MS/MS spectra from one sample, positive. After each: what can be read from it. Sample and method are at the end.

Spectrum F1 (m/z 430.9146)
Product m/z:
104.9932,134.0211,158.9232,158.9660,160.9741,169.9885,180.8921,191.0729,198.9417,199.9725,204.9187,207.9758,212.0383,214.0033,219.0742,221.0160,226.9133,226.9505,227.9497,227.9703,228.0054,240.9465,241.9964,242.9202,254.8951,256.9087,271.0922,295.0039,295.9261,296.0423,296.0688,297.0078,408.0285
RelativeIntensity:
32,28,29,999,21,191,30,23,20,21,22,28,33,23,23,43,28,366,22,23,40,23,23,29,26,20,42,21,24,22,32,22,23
Reads as salt cluster ion (C6O6F9Na4+). RT = 14 s

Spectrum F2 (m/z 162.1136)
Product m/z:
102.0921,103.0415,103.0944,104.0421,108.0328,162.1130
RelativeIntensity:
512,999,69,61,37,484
Precursor loses C3H9N to 103.0415, C2H4O2 to 102.0921. Formula: undetermined. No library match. RT = 18 s

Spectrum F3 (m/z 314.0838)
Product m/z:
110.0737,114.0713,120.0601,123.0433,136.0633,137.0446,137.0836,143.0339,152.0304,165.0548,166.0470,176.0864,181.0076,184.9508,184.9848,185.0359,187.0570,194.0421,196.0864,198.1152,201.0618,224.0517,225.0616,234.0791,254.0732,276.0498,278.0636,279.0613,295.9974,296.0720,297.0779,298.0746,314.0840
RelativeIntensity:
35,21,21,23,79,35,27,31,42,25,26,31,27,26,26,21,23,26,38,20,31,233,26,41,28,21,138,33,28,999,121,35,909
Best ion formula, uncertain: C11H17NNaO8+. This scan alone may not settle the call. RT = 22 s

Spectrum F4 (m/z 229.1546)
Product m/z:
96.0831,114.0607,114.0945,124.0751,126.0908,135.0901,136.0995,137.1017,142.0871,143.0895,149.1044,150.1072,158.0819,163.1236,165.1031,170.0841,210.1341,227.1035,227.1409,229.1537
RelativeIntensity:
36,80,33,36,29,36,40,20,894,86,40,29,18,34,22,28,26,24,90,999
Best ion formula, uncertain: C11H21N2O3+. RT = 23 s.
Assigned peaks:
124.0751 C7H10NO+
142.0871 C7H12NO2+ loss of C4H9NO
229.1537 C11H21N2O3+ (precursor)

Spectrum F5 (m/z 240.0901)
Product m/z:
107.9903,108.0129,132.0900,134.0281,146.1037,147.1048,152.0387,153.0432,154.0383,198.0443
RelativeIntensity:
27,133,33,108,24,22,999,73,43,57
Best ion formula, uncertain: C8H18NO5S+. RT = 40 s.
Assigned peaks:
134.0281 C4H8NO2S+
152.0387 C4H10NO3S+ loss of C4H8O2
198.0443 C5H12NO5S+ loss of C3H6

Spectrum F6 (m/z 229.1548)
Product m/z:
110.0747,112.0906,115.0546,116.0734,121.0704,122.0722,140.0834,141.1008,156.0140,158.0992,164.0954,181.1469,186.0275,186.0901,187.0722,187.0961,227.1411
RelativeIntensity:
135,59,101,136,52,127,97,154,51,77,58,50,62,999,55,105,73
Best ion formula, uncertain: C11H21N2O3+. This scan alone may not settle the call. Much of the strong signal is not assigned to this ion. RT = 56 s

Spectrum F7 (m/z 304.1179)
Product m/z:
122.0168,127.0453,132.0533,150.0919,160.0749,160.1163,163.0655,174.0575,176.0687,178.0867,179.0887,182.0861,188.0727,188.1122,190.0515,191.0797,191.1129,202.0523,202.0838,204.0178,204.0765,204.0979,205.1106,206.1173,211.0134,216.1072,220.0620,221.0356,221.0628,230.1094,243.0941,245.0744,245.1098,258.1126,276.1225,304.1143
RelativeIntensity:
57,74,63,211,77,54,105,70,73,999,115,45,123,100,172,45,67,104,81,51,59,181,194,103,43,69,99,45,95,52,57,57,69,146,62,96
C16H18NO5+; most likely C16H17NO5 as [M+H]+. No structure assigned. RT = 139 s.
Assigned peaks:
150.0919 C9H12NO+
160.0749 C10H10NO+
178.0867 C10H12NO2+
190.0515 C10H8NO3+
205.1106 C12H15NO2+•
206.1173 C12H16NO2+ loss of C4H2O3
220.0620 C11H10NO4+ loss of C5H8O
258.1126 C15H16NO3+ loss of CH2O2
276.1225 C15H18NO4+ loss of CO

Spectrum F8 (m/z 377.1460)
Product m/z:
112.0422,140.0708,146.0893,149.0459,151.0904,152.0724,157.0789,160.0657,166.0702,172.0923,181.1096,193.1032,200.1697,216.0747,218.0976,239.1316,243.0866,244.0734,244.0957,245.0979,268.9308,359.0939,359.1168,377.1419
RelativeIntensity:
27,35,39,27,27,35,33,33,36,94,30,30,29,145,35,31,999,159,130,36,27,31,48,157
Likely Riboflavin, Cc1cc2nc3c(=O)[nH]c(=O)nc-3n(CC(O)C(O)C(O)CO)c2cc1C (C17H20N4O6, [M+H]+). RT = 167 s.
Assigned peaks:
216.0747 C8H12N2O5+•
377.1419 C17H21N4O6+ (precursor)
Ranked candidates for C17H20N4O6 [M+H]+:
Riboflavin, Cc1cc2nc3c(=O)[nH]c(=O)nc-3n(CC(O)C(O)C(O)CO)c2cc1C (90%)
none of these (10%)

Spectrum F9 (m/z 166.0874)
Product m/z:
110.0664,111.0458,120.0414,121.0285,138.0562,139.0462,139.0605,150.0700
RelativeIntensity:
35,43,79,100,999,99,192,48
Precursor loses C2H4 to 138.0562. By mass alone: 138.0562 C7H8NO2+. Formula: undetermined. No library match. RT = 170 s

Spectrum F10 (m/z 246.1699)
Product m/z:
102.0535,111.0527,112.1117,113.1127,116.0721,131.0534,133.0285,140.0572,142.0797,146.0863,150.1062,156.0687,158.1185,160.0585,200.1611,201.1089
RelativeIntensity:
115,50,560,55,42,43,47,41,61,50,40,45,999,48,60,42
Best ion formula, uncertain: C12H24NO4+. This scan alone may not settle the call. RT = 172 s.
Assigned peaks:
112.1117 C7H14N+
116.0721 C5H10NO2+
158.1185 C8H16NO2+ loss of C4H8O2

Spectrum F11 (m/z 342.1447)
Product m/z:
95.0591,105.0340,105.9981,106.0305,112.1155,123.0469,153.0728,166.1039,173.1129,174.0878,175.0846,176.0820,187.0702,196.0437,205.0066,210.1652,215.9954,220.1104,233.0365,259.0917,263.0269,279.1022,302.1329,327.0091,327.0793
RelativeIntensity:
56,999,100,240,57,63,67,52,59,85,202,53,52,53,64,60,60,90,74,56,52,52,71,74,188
C18H20N3O4+; most likely C18H19N3O4 as [M+H]+. No structure assigned. Class: Carboxylic acids and derivatives. This scan alone may not settle the call. RT = 173 s.
Assigned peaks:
105.0340 C7H5O+
174.0878 C6H12N3O3+
176.0820 C9H10N3O+
Ranked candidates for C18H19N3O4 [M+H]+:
O=C(NCCCC(NC(=O)c1cccnc1)C(=O)O)c1ccccc1 (in silico) (12%)
O=C(NCCCC(NC(=O)c1ccccc1)C(=O)O)c1cccnc1 (in silico) (10%)
none of these (78%)

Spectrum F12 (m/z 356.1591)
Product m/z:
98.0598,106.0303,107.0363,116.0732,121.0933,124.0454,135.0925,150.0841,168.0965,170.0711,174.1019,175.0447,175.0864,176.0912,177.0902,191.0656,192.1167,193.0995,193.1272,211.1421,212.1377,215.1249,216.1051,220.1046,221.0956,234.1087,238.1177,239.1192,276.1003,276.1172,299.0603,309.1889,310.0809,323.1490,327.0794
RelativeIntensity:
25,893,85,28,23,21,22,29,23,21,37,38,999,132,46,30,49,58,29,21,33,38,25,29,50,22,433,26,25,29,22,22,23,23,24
C19H22N3O4+; most likely C19H21N3O4 as [M+H]+. No structure assigned. This scan alone may not settle the call. RT = 178 s.
Assigned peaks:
106.0303 C6H4NO+
175.0864 C10H11N2O+
221.0956 C16H13O+
238.1177 C11H16N3O3+

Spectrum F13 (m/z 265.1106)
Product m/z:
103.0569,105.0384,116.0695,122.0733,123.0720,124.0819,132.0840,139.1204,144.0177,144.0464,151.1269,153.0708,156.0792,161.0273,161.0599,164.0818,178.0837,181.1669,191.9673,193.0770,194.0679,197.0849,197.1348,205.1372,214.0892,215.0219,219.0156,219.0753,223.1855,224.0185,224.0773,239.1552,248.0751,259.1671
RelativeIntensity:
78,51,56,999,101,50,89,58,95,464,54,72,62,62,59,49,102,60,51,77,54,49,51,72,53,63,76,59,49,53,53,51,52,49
Best ion formula, uncertain: C12H17N4OS+. Class: Diazines. RT = 197 s.
Assigned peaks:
103.0569 C5H11S+
122.0733 C8H10O+•
132.0840 C6H14NS+
164.0818 C8H10N3O+
197.0849 C8H13N4S+ loss of C4H4O

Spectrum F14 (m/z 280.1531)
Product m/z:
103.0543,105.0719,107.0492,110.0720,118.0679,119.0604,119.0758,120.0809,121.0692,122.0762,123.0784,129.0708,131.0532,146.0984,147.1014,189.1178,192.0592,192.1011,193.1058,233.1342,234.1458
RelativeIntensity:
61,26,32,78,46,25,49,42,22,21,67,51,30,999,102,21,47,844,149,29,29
The ion is C15H22NO4+. This scan alone may not settle the call. Much of the strong signal is not assigned to this ion. RT = 197 s

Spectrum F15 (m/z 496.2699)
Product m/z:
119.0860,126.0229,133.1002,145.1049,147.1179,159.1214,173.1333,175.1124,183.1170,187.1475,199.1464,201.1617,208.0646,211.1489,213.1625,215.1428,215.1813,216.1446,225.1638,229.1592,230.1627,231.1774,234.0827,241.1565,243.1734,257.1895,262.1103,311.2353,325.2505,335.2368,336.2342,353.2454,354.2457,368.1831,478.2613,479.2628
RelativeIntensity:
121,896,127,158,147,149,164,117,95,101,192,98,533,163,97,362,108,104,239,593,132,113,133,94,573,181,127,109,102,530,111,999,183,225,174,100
C26H42NO6S+; most likely C26H41NO6S as [M+H]+. No structure assigned. Class: Steroids and steroid derivatives. RT = 217 s.
Assigned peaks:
119.0860 C9H11+
126.0229 C2H8NO3S+
133.1002 C10H13+
145.1049 C8H17S+
147.1179 C11H15+
159.1214 C9H19S+
173.1333 C13H17+
175.1124 C12H15O+
183.1170 C14H15+
187.1475 C14H19+
208.0646 C7H14NO4S+
211.1489 C16H19+
215.1428 C15H19O+
215.1813 C16H23+
225.1638 C17H21+
229.1592 C16H21O+
231.1774 C13H27OS+
243.1734 C17H23O+
257.1895 C18H25O+
262.1103 C11H20NO4S+
311.2353 C22H31O+
335.2368 C24H31O+
368.1831 C23H28O2S+•
478.2613 C26H40NO5S+ loss of H2O
Ranked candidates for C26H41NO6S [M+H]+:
CC(CCC(=O)NCCS(=O)(=O)O)C1CCC2C3CCC4CC(=O)CCC4(C)C3=CC(O)C12C (in silico) (12%)
CC(CCC(=O)NCCS(=O)(=O)O)C1CCC2C3CC(O)C4=CC(=O)CCC4(C)C3CCC12C (in silico) (4%)
none of these (84%)

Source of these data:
Source given for the study: animalia
Instrument: maXis
Preparation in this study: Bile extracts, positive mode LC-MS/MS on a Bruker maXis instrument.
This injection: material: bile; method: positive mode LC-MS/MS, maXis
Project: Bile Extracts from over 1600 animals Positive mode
Keywords: Bile Acids, Animals, Bile Salts
Accession: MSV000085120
